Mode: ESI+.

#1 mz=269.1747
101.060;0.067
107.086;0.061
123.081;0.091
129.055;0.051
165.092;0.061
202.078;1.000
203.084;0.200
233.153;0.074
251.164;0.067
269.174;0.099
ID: Tentative composition C15H25O4+. Much of the strong signal is not assigned to this ion. Elutes at 392 s.

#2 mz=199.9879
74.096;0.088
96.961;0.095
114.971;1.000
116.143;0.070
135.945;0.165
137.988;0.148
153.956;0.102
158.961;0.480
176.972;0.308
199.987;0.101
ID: Likely inorganic or metal-containing ion. (p = 0.80). Elutes at 391 s.

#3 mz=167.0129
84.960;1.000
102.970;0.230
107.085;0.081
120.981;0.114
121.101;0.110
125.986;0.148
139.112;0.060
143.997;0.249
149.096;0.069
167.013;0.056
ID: Likely inorganic or metal-containing ion. (p = 0.80). Elutes at 392 s.

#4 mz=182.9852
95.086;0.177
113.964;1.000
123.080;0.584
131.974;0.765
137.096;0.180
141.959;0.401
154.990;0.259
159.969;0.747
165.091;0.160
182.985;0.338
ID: Losses from the precursor: CO to 154.990. Elutes at 391 s.

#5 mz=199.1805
74.096;0.894 C4H12N+
83.086;0.054 C6H11+
100.076;0.331 C5H10NO+ (loss of C6H13N)
106.992;0.100
125.003;0.236
139.075;0.060
158.003;0.230
176.014;0.188
181.086;0.049
199.180;1.000 precursor
ID: [M+H]+ of C11H22N2O; a weak lead is 3-cyclohexyl-1,1-diethylurea, CCN(CC)C(=O)NC1CCCCC1 or something close to it. Likely class: Organic carbonic acids and derivatives. (p = 0.50). Elutes at 393 s.
Structure candidates for C11H22N2O [M+H]+, most likely first: 3-cyclohexyl-1,1-diethylurea, CCN(CC)C(=O)NC1CCCCC1, p=47% | other, p=53%

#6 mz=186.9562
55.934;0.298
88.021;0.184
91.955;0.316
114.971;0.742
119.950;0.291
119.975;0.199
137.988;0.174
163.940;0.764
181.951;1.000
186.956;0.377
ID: Likely inorganic or metal-containing ion. (p = 0.80). Elutes at 393 s.

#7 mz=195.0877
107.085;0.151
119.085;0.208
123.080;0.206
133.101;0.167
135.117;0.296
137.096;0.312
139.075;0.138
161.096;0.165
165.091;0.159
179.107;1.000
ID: Small ions: 165.091 C10H13O2+, 139.075 C8H11O2+, 137.096 C9H13O+, 123.080 C8H11O+, 119.085 C9H11+. Elutes at 392 s.

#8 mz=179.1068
43.018;0.063 C2H3O+
95.085;0.044 C7H11+ (loss of C4H4O2)
107.086;0.115 C8H11+ (loss of C3H4O2)
119.085;0.065 C9H11+ (loss of C2H4O2)
133.101;0.141 C10H13+ (loss of CH2O2)
137.096;0.329 C9H13O+ (loss of C2H2O)
151.112;0.076 C10H15O+ (loss of CO)
155.975;0.193
161.096;0.191 C11H13O+ (loss of H2O)
179.107;1.000 precursor
ID: C11H15O2+; most likely C11H14O2 as [M+H]+. No structure assigned. Likely class: Organooxygen compounds. (p = 0.79). Elutes at 390 s.
Structure candidates for C11H14O2 [M+H]+, most likely first: 3-acetyl-2,4,4-trimethylcyclohexa-2,5-dien-1-one, CC(=O)C1=C(C)C(=O)C=CC1(C)C, p=16% | 2,6-dimethyl-6-(2-oxopropyl)cyclohexa-2,4-dien-1-one, CC(=O)CC1(C)C=CC=C(C)C1=O, p=10% | 5-acetyl-4,6,6-trimethylcyclohexa-2,4-dien-1-one, CC(=O)C1=C(C)C=CC(=O)C1(C)C, p=7% | other, p=67%

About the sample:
Listed for the study as a whole: Synechococcus, environmental samples
Instrument: Orbitrap Exploris 480
Material: algal extract only
Method: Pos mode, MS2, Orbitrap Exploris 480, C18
Dataset: DOM Interlab Ring Trial LCMS - Lab 26
